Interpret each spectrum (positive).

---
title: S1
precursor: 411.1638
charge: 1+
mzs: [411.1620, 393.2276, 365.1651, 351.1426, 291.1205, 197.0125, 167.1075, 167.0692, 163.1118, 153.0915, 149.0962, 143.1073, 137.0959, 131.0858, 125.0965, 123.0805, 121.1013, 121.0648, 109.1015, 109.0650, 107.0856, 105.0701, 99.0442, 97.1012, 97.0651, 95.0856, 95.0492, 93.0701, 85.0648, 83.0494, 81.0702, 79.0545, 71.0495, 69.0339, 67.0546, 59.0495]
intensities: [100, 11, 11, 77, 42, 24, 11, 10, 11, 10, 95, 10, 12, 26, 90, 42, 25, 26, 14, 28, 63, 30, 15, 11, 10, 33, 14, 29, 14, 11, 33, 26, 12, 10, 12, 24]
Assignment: C18H28NaO9+; most likely C18H28O9 as [M+Na]+. No structure assigned. A better scan would help confirm this. Estimated probability 0.81. RT = 252 s.
Structure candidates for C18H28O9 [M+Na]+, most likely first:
0.15 CC(=O)OCC(OC(C)=O)C1(C)CCC(C(C)(COC(C)=O)OC(C)=O)O1
0.03 CC(=O)OCC(C)C(OC(C)=O)C1OC(OC(C)=O)CC(OC(C)=O)C1C
0.82 something else
Peaks:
59.0495 = C3H7O+
67.0546 = C5H7+
69.0339 = C4H5O+
71.0495 = C4H7O+
79.0545 = C6H7+
81.0702 = C6H9+
83.0494 = C5H7O+
85.0648 = C5H9O+
93.0701 = C7H9+
95.0492 = C6H7O+
95.0856 = C7H11+
97.0651 = C6H9O+
97.1012 = C7H13+
99.0442 = C5H7O2+
105.0701 = C8H9+
107.0856 = C8H11+
109.0650 = C7H9O+
109.1015 = C8H13+
121.0648 = C8H9O+
123.0805 = C8H11O+
125.0965 = C8H13O+
131.0858 = C10H11+
137.0959 = C9H13O+
143.1073 = C8H15O2+
149.0962 = C10H13O+
153.0915 = C9H13O2+
163.1118 = C11H15O+
167.1075 = C10H15O2+
291.1205 = C14H20NaO5+
351.1426 = C16H24NaO7+ (loss of C2H4O2)
411.1620 = precursor

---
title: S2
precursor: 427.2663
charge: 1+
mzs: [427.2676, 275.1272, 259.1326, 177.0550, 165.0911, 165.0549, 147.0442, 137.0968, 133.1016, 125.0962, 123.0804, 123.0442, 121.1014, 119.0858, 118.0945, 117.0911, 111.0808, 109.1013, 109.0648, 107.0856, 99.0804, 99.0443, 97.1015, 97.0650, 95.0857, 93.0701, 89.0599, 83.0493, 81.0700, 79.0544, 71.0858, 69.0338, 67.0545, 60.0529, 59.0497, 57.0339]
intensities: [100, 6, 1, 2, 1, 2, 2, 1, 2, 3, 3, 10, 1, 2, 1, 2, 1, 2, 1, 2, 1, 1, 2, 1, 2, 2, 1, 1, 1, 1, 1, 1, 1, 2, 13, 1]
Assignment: By mass alone: 137.0968 C9H13O+, 133.1016 C10H13+, 125.0962 C8H13O+, 123.0804 C8H11O+, 123.0442 C7H7O2+, 119.0858 C9H11+, 117.0911 C6H13O2+, 111.0808 C7H11O+, 109.1013 C8H13+, 109.0648 C7H9O+, 107.0856 C8H11+, 99.0804 C6H11O+, 99.0443 C5H7O2+, 97.1015 C7H13+, 97.0650 C6H9O+, 95.0857 C7H11+, 93.0701 C7H9+, 89.0599 C4H9O2+, 83.0493 C5H7O+, 81.0700 C6H9+, 79.0544 C6H7+, 71.0858 C5H11+, 69.0338 C4H5O+, 67.0545 C5H7+, 59.0497 C3H7O+, 57.0339 C3H5O+. RT = 250 s

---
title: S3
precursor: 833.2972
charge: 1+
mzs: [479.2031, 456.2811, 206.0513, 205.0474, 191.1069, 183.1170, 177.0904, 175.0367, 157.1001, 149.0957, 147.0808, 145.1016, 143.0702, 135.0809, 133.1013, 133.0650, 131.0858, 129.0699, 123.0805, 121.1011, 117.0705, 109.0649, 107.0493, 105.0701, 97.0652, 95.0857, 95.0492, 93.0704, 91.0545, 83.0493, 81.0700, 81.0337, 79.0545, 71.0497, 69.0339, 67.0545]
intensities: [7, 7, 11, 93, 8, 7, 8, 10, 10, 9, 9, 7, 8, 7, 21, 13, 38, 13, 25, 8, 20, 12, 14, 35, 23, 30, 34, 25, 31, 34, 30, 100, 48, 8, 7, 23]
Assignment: By mass alone: 145.1016 C11H13+, 143.0702 C7H11O3+, 135.0809 C9H11O+, 133.1013 C10H13+, 131.0858 C10H11+, 129.0699 C10H9+, 123.0805 C8H11O+, 117.0705 C9H9+, 109.0649 C7H9O+, 107.0493 C7H7O+, 105.0701 C8H9+, 97.0652 C6H9O+, 95.0857 C7H11+, 95.0492 C6H7O+, 93.0704 C7H9+, 91.0545 C7H7+, 83.0493 C5H7O+, 81.0700 C6H9+, 81.0337 C5H5O+, 79.0545 C6H7+, 71.0497 C4H7O+, 69.0339 C4H5O+, 67.0545 C5H7+. Commonly read as 91.0545 (benzyl or tropylium), though other structures fit. RT = 251 s

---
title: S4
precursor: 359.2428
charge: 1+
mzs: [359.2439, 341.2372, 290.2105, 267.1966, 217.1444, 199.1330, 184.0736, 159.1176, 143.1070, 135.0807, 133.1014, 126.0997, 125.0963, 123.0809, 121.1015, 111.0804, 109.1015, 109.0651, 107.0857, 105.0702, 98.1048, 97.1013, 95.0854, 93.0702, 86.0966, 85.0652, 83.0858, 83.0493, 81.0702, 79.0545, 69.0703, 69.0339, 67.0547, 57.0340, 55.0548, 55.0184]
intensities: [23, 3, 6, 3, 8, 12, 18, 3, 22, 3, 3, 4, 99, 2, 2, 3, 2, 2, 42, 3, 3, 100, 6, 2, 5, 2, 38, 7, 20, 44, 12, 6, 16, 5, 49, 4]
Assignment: Ion formula probably C19H35O6+. Another ion of the same compound would help confirm this. Estimated probability 0.59. RT = 249 s.
Peaks:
55.0548 = C4H7+
57.0340 = C3H5O+
67.0547 = C5H7+
69.0339 = C4H5O+
69.0703 = C5H9+
79.0545 = C6H7+
81.0702 = C6H9+
83.0493 = C5H7O+
83.0858 = C6H11+
95.0854 = C7H11+
97.1013 = C7H13+
107.0857 = C8H11+
125.0963 = C8H13O+
143.1070 = C8H15O2+
184.0736 = C9H12O4+•
199.1330 = C11H19O3+
217.1444 = C11H21O4+
359.2439 = precursor

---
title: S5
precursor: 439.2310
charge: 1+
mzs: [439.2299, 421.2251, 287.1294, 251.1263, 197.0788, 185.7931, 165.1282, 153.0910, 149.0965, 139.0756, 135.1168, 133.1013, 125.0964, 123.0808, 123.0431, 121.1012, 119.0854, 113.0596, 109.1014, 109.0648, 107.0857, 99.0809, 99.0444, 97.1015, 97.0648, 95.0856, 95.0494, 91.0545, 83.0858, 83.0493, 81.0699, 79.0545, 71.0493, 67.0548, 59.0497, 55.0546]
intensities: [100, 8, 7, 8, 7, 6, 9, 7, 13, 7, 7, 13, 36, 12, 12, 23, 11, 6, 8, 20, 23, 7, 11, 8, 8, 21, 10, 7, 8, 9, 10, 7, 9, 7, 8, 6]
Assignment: By mass alone: 165.1282 C11H17O+, 149.0965 C10H13O+, 135.1168 C10H15+, 133.1013 C10H13+, 125.0964 C8H13O+, 123.0808 C8H11O+, 119.0854 C9H11+, 113.0596 C6H9O2+, 109.1014 C8H13+, 109.0648 C7H9O+, 107.0857 C8H11+, 99.0809 C6H11O+, 99.0444 C5H7O2+, 97.1015 C7H13+, 97.0648 C6H9O+, 95.0856 C7H11+, 95.0494 C6H7O+, 91.0545 C7H7+, 83.0858 C6H11+, 83.0493 C5H7O+, 81.0699 C6H9+, 79.0545 C6H7+, 71.0493 C4H7O+, 67.0548 C5H7+, 59.0497 C3H7O+, 55.0546 C4H7+. Commonly read as 91.0545 (benzyl or tropylium), though other structures fit. RT = 251 s

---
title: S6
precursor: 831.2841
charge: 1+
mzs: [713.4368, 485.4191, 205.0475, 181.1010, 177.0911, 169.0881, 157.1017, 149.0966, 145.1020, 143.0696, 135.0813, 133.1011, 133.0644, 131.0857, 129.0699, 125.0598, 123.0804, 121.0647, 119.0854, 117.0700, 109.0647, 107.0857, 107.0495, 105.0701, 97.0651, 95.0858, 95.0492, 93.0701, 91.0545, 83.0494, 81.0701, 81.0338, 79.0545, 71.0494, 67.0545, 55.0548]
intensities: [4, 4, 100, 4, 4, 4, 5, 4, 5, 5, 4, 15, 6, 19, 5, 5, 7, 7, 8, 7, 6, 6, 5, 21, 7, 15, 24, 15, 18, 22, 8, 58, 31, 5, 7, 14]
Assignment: By mass alone: 133.1011 C10H13+, 131.0857 C10H11+, 125.0598 C7H9O2+, 123.0804 C8H11O+, 121.0647 C8H9O+, 119.0854 C9H11+, 117.0700 C9H9+, 109.0647 C7H9O+, 107.0857 C8H11+, 105.0701 C8H9+, 97.0651 C6H9O+, 95.0858 C7H11+, 95.0492 C6H7O+, 93.0701 C7H9+, 91.0545 C7H7+, 83.0494 C5H7O+, 81.0701 C6H9+, 81.0338 C5H5O+, 79.0545 C6H7+, 67.0545 C5H7+, 55.0548 C4H7+. Commonly read as 91.0545 (benzyl or tropylium), though other structures fit. RT = 252 s

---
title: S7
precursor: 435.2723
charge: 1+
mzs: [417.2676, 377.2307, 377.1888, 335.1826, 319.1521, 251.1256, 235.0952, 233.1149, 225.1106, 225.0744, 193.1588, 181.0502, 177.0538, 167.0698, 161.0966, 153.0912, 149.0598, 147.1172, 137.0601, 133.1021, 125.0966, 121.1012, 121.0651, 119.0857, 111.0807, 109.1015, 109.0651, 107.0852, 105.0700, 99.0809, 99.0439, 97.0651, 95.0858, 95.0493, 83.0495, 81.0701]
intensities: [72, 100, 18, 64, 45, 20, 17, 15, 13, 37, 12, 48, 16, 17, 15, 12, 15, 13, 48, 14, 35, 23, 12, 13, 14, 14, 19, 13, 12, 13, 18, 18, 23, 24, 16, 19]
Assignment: Ion formula C25H39O6+; adduct and structure open. A better scan would help confirm this. Estimated probability 0.95. RT = 250 s.
Peaks:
81.0701 = C6H9+
83.0495 = C5H7O+
95.0493 = C6H7O+
95.0858 = C7H11+
97.0651 = C6H9O+
99.0439 = C5H7O2+
99.0809 = C6H11O+
105.0700 = C8H9+
107.0852 = C8H11+
109.0651 = C7H9O+
109.1015 = C8H13+
111.0807 = C7H11O+
119.0857 = C9H11+
121.0651 = C8H9O+
125.0966 = C8H13O+
133.1021 = C10H13+
137.0601 = C8H9O2+
147.1172 = C11H15+
149.0598 = C9H9O2+
153.0912 = C9H13O2+
161.0966 = C11H13O+
167.0698 = C9H11O3+
177.0538 = C10H9O3+
181.0502 = C9H9O4+
193.1588 = C13H21O+

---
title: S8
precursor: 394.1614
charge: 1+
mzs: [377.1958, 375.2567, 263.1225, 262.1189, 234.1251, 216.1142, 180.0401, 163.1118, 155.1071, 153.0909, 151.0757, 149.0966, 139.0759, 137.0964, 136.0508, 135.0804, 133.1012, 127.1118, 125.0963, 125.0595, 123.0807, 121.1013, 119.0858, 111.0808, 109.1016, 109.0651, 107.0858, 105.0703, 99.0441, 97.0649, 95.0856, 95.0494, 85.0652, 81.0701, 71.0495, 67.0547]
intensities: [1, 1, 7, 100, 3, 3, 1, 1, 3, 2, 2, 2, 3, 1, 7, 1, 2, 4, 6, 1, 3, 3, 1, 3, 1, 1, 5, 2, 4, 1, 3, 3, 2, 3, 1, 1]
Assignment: Precursor loses C5H8O4 to 262.1189. By mass alone: 125.0963 C8H13O+. Candidate ion formulas, none certain: C18H24N3O7+ (score 0.19, explains 94%). RT = 249 s

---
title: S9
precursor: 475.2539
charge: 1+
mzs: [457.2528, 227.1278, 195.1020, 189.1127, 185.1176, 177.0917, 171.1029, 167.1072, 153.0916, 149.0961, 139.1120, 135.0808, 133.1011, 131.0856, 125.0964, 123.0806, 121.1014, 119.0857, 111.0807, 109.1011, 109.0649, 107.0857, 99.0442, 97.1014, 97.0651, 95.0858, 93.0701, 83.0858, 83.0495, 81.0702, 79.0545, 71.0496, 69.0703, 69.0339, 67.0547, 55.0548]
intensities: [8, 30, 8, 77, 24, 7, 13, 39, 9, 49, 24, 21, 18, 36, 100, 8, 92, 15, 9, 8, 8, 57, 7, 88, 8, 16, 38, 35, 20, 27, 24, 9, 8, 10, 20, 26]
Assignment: Candidate ion formulas, none certain: C23H39O10+ (score 0.87, explains 100%). Under C23H39O10+: peaks explained: 227.1278 C12H19O4+, 195.1020 C11H15O3+, 189.1127 C9H17O4+, 185.1176 C10H17O3+, 177.0917 C11H13O2+, 167.1072 C10H15O2+, 153.0916 C9H13O2+, 149.0961 C10H13O+, 139.1120 C9H15O+, 135.0808 C9H11O+, 133.1011 C10H13+, 131.0856 C10H11+, 125.0964 C8H13O+, 123.0806 C8H11O+, 119.0857 C9H11+, 111.0807 C7H11O+, 109.1011 C8H13+, 109.0649 C7H9O+, 107.0857 C8H11+, 99.0442 C5H7O2+, 97.1014 C7H13+, 97.0651 C6H9O+, 95.0858 C7H11+, 93.0701 C7H9+, 83.0858 C6H11+, 83.0495 C5H7O+, 81.0702 C6H9+, 79.0545 C6H7+, 71.0496 C4H7O+, 69.0703 C5H9+, 69.0339 C4H5O+, 67.0547 C5H7+, 55.0548 C4H7+. RT = 249 s

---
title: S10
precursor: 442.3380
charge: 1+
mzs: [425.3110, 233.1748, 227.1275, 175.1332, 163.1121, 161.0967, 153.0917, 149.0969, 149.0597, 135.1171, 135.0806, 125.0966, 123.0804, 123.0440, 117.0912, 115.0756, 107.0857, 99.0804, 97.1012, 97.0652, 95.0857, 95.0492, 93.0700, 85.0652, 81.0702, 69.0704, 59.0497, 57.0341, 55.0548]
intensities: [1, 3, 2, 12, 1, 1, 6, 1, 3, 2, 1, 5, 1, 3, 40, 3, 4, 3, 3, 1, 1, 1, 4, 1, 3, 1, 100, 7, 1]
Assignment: [M+NH4]+ of C21H44O8, probably PPG (7), CC(O)COC(C)COC(C)COC(C)COC(C)COC(C)COC(C)CO. Class: Organooxygen compounds. Estimated probability 0.70. RT = 252 s.
Structure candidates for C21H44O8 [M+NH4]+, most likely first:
0.70 PPG (7), CC(O)COC(C)COC(C)COC(C)COC(C)COC(C)COC(C)CO
0.05 CC(O)COCC(C)OCC(C)OCC(C)OCC(C)OCC(C)OCC(C)O
0.25 something else
Peaks:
57.0341 = C3H5O+
59.0497 = C3H7O+
117.0912 = C6H13O2+
125.0966 = C8H13O+
153.0917 = C9H13O2+
175.1332 = C9H19O3+

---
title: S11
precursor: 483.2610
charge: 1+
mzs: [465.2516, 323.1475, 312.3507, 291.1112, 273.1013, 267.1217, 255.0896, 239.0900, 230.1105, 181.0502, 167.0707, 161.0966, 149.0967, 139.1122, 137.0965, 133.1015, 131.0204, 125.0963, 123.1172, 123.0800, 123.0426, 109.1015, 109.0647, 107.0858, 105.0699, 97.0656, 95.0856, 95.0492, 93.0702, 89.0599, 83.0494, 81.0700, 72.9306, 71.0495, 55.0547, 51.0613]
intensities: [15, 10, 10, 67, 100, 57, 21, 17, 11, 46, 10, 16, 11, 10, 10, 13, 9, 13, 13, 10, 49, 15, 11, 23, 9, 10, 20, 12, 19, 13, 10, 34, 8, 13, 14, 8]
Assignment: Precursor loses H2O to 465.2516. By mass alone: 149.0967 C10H13O+, 139.1122 C9H15O+, 137.0965 C9H13O+, 133.1015 C10H13+, 125.0963 C8H13O+, 123.1172 C9H15+, 109.1015 C8H13+, 109.0647 C7H9O+, 107.0858 C8H11+, 105.0699 C8H9+, 95.0856 C7H11+, 95.0492 C6H7O+, 93.0702 C7H9+, 89.0599 C4H9O2+, 83.0494 C5H7O+, 81.0700 C6H9+, 71.0495 C4H7O+, 55.0547 C4H7+. RT = 249 s

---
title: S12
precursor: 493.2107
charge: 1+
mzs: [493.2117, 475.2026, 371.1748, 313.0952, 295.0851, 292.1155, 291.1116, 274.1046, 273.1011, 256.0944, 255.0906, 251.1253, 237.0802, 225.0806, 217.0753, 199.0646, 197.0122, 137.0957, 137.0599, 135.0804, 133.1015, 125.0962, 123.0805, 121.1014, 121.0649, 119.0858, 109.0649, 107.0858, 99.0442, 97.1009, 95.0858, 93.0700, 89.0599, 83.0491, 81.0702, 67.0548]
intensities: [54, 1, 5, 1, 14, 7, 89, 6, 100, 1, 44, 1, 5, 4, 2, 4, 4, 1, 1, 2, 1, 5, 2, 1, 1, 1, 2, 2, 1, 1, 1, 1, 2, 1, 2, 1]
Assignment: By mass alone: 125.0962 C8H13O+. Candidate ion formulas, none certain: C22H39O8P2+ (score 0.49, explains 100%). RT = 248 s

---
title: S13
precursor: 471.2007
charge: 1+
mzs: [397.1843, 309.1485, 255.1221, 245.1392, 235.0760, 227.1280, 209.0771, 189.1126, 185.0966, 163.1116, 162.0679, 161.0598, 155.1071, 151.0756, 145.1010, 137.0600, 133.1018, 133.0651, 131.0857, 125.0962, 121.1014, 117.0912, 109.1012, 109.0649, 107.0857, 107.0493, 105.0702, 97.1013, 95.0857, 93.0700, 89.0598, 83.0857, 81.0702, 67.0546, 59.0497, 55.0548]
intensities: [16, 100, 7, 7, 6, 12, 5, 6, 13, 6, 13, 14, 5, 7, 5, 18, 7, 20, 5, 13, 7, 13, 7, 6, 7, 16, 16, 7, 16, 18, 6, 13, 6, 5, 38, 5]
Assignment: Ion formula probably C26H31O8+. Estimated probability 0.71. RT = 251 s.
Peaks:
55.0548 = C4H7+
59.0497 = C3H7O+
67.0546 = C5H7+
81.0702 = C6H9+
83.0857 = C6H11+
89.0598 = C4H9O2+
93.0700 = C7H9+
95.0857 = C7H11+
97.1013 = C7H13+
105.0702 = C8H9+
107.0493 = C7H7O+
107.0857 = C8H11+
109.0649 = C7H9O+
109.1012 = C8H13+
117.0912 = C6H13O2+
125.0962 = C8H13O+
131.0857 = C10H11+
133.0651 = C9H9O+
133.1018 = C10H13+
137.0600 = C8H9O2+
145.1010 = C11H13+
151.0756 = C9H11O2+
155.1071 = C9H15O2+
161.0598 = C10H9O2+
162.0679 = C10H10O2+•
163.1116 = C11H15O+
185.0966 = C13H13O+
189.1126 = C9H17O4+
227.1280 = C12H19O4+
235.0760 = C16H11O2+
245.1392 = C12H21O5+
255.1221 = C13H19O5+
309.1485 = C20H21O3+

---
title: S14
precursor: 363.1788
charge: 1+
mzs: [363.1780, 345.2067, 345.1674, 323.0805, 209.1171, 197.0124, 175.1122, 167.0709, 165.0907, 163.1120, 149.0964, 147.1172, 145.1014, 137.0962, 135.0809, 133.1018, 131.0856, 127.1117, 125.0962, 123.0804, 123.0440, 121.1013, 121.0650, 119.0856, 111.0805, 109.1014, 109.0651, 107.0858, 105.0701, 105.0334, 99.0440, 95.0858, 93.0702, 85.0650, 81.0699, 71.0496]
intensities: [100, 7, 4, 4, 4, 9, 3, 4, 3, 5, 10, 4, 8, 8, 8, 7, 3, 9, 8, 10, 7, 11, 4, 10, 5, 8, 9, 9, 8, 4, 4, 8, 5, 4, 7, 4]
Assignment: Ion formula probably C18H28NaO6+. Another ion of the same compound would help confirm this. Estimated probability 0.54. RT = 252 s.
Peaks:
71.0496 = C4H7O+
81.0699 = C6H9+
85.0650 = C5H9O+
93.0702 = C7H9+
95.0858 = C7H11+
99.0440 = C5H7O2+
105.0334 = C7H5O+
105.0701 = C8H9+
107.0858 = C8H11+
109.0651 = C7H9O+
109.1014 = C8H13+
111.0805 = C7H11O+
119.0856 = C9H11+
121.0650 = C8H9O+
123.0440 = C7H7O2+
123.0804 = C8H11O+
125.0962 = C8H13O+
127.1117 = C8H15O+
131.0856 = C10H11+
133.1018 = C10H13+
135.0809 = C9H11O+
137.0962 = C9H13O+
145.1014 = C11H13+
147.1172 = C11H15+
149.0964 = C10H13O+
163.1120 = C11H15O+
165.0907 = C10H13O2+
167.0709 = C9H11O3+
175.1122 = C12H15O+
209.1171 = C12H17O3+
345.1674 = C18H26NaO5+ (loss of H2O)
363.1780 = precursor

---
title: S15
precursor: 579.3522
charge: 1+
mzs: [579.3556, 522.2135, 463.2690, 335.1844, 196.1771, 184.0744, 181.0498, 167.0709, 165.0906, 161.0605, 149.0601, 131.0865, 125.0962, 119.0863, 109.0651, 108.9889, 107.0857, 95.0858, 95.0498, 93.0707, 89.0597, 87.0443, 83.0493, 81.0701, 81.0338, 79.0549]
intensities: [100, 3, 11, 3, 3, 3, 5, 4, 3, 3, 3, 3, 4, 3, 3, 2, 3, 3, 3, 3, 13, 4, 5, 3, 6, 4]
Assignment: Ion formula probably C32H51O9+. Estimated probability 0.80. RT = 251 s.
Peaks:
79.0549 = C6H7+
81.0338 = C5H5O+
81.0701 = C6H9+
83.0493 = C5H7O+
87.0443 = C4H7O2+
93.0707 = C7H9+
95.0498 = C6H7O+
95.0858 = C7H11+
107.0857 = C8H11+
109.0651 = C7H9O+
119.0863 = C9H11+
125.0962 = C8H13O+
131.0865 = C10H11+
149.0601 = C9H9O2+
161.0605 = C10H9O2+
165.0906 = C10H13O2+
167.0709 = C9H11O3+
181.0498 = C9H9O4+
335.1844 = C19H27O5+
463.2690 = C26H39O7+
579.3556 = precursor

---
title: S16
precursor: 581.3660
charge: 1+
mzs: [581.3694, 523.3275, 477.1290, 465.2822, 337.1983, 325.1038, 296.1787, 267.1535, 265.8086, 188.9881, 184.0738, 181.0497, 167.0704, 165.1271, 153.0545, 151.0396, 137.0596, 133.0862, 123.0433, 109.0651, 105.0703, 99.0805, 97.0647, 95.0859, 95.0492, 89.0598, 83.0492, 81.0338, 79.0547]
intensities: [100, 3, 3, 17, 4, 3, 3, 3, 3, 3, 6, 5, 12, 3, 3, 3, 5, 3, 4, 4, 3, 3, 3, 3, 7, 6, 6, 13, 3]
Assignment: By mass alone: 133.0862 C6H13O3+, 109.0651 C7H9O+, 105.0703 C8H9+, 99.0805 C6H11O+, 97.0647 C6H9O+, 95.0859 C7H11+, 95.0492 C6H7O+, 89.0598 C4H9O2+, 83.0492 C5H7O+, 81.0338 C5H5O+, 79.0547 C6H7+. Commonly read as 133.0862 (polyethylene glycol unit), 89.0598 (polyethylene glycol unit), though other structures fit. Candidate ion formulas, none certain: C30H54NaO9+ (score 0.11, explains 96%). RT = 249 s

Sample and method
Mass spectrometer: Q Exactive
Run details: run type: blank; method: C18 RP-UHPLC Q Exactive positive
Data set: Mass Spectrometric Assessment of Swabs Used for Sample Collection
Tags: Swab, metabolomics, GNPS, feces
